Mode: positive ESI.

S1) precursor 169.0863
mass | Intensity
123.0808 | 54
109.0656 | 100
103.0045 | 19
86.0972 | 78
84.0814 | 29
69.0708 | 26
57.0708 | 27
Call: Losses from the precursor: CH2O2 to 123.0808, C2H4O2 to 109.0656. Small ions: 109.0656 C7H9O+, 69.0708 C5H9+, 57.0708 C4H9+. The spectrum may be mixed. Observed at 9 s. CE 30.

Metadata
Organism or sample type: Homo sapiens
Mass spectrometer: Thermo Q Exactive Orbitrap
Extract: methanol
Material: whole blood
Clinical group: MSUD after liver transplant
Method: reversed-phase C18, positive mode
Sample metadata: disease state: Pool of MSUD with transplant; sample source: Whole blood
Dataset: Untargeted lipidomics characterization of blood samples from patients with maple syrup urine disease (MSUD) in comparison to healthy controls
